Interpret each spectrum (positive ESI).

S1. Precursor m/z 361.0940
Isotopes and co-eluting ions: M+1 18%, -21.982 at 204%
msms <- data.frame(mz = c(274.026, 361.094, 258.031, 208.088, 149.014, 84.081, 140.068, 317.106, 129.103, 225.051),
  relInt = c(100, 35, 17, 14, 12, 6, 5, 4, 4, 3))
Best ion formula, uncertain: C14H18N4NaO4S+. This ion alone may not settle the call. Observed at 2.2 min. Collision energy 32.
Annotated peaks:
84.081: C5H10N+
140.068: C5H11NNaO2+
149.014: C5H6N2NaS+
208.088: C8H15N3NaS+ (C6H3NO4 lost)
258.031: C10H9N3NaO2S+ (C4H9NO2 lost)
274.026: C10H9N3NaO3S+ (C4H9NO lost)
361.094: C14H18N4NaO4S+ (precursor)

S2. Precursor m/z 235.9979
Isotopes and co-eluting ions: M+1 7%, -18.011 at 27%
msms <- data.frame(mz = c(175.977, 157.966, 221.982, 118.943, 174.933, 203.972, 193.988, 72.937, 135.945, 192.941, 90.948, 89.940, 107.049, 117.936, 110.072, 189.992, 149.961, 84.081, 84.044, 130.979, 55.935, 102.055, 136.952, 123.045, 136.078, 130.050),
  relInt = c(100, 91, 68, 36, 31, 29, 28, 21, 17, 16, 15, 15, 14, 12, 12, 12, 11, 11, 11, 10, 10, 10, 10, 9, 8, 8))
Reads as inorganic or metal-containing ion. Observed at 2.3 min. Collision energy 32.

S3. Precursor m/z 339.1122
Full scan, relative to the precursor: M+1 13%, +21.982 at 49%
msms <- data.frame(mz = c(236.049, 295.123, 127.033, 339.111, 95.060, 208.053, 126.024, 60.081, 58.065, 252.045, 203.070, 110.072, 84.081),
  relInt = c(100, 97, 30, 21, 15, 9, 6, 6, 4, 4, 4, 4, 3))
Best ion formula, uncertain: C14H19N4O4S+. Observed at 2.2 min. Collision energy 32.
Annotated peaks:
58.065: C3H8N+
60.081: C3H10N+
95.060: C5H7N2+
127.033: C5H7N2S+
208.053: C9H10N3OS+ (C5H9NO3 lost)
236.049: C10H10N3O2S+ (C4H9NO2 lost)
295.123: C13H19N4O2S+ (CO2 lost)
339.111: C14H19N4O4S+ (precursor)

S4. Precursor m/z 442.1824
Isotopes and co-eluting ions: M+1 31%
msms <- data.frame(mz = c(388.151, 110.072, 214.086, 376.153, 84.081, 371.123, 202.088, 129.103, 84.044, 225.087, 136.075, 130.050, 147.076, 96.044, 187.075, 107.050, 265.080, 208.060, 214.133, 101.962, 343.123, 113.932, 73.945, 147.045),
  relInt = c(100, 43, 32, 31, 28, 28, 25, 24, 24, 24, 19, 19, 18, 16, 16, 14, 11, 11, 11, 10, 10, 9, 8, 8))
Precursor loses 3 H2O to 388.151. Low-mass fragments fit 130.050 C5H8NO3+, 129.103 C6H13N2O+, 96.044 C5H6NO+, 84.081 C5H10N+, 84.044 C4H6NO+. Observed at 2.2 min. Collision energy 32.

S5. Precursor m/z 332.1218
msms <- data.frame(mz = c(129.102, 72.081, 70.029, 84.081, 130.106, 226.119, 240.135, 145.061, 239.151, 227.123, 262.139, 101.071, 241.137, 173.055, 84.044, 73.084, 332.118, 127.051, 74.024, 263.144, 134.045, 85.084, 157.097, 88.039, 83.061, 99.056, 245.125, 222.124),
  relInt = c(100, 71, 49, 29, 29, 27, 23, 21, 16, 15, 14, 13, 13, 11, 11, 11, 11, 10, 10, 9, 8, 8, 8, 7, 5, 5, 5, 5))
Tentatively tyrosylglutamine, NC(=O)CCC(NC(=O)C(N)Cc1ccc(O)cc1)C(=O)O or a related isomer (C14H19N3O5, [M+Na]+). A better scan would help confirm this. The spectrum may be mixed. Observed at 2.2 min. Collision energy 32.
Annotated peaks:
70.029: C3H4NO+
72.081: C4H10N+
74.024: C2H4NO2+
83.061: C4H7N2+
84.044: C4H6NO+
84.081: C5H10N+
88.039: C3H6NO2+
99.056: C4H7N2O+
101.071: C4H9N2O+
127.051: C5H7N2O2+
129.102: C6H13N2O+
134.045: C4H8NO4+ (C10H11N2NaO lost)
145.061: C5H9N2O3+ (C9H10NNaO2 lost)
157.097: C7H13N2O2+ (C7H6NNaO3 lost)
173.055: C6H9N2O4+ (C8H10NNaO lost)
222.124: C11H16N3O2+ (C3H3NaO3 lost)
226.119: C10H16N3O3+ (C4H3NaO2 lost)
240.135: C11H18N3O3+ (C3HNaO2 lost)
245.125: C12H18N2NaO2+ (C2HNO3 lost)
Chance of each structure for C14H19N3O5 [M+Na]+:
tyrosylglutamine, NC(=O)CCC(NC(=O)C(N)Cc1ccc(O)cc1)C(=O)O 54%
NC(=O)CCC(N)C(=O)OC(=O)C(N)Cc1ccc(O)cc1 4%
something else 42%

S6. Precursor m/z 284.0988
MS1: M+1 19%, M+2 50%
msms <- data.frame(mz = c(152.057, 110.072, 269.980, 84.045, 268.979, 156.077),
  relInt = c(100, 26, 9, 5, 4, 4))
Tentatively Guanosine, Nc1nc2c(ncn2C2OC(CO)C(O)C2O)c(=O)[nH]1 or a related isomer (C10H13N5O5, [M+H]+). Likely class: Purine nucleosides. Observed at 2.2 min. Collision energy 32.
Annotated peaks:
84.045: C4H6NO+
110.072: C5H8N3+ (C5H6N2O5 lost)
152.057: C5H6N5O+ (C5H8O4 lost)

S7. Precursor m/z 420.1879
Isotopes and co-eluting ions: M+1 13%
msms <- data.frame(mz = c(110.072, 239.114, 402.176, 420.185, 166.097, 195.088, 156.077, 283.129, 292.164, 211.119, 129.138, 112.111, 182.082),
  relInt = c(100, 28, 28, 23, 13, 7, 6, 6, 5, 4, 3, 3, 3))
Tentatively CC(O)C(NC(=O)C(N)Cc1cnc[nH]1)C(=O)NC(Cc1ccc(O)cc1)C(=O)O or a related isomer (C19H25N5O6, [M+H]+). Likely class: Polypeptides. Observed at 2.2 min. Collision energy 32.
Annotated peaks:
110.072: C5H8N3+
156.077: C6H10N3O2+
166.097: C8H12N3O+
195.088: C8H11N4O2+
211.119: C9H15N4O2+
239.114: C10H15N4O3+ (C9H11NO3 lost)
283.129: C13H19N2O5+ (C6H7N3O lost)
402.176: C19H24N5O5+ (H2O lost)
420.185: C19H26N5O6+ (precursor)
Chance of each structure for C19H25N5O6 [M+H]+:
CC(O)C(NC(=O)C(N)Cc1cnc[nH]1)C(=O)NC(Cc1ccc(O)cc1)C(=O)O 63%
something else 37%

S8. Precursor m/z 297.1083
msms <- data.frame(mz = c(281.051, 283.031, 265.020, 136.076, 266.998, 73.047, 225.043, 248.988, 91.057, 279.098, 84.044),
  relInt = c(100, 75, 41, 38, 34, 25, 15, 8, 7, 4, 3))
Reads as siloxane background ion. The spectrum may be mixed. Observed at 2.3 min. Collision energy 32.

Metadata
Sample origin: Homo sapiens
MS platform: Thermo Q Exactive HF-X Orbitrap
Study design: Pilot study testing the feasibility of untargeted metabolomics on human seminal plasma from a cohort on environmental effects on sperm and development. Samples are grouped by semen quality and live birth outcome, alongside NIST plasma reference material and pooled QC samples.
Birth outcome: Not-live birth
Material: seminal plasma
Clinical group: low semen quality
Sample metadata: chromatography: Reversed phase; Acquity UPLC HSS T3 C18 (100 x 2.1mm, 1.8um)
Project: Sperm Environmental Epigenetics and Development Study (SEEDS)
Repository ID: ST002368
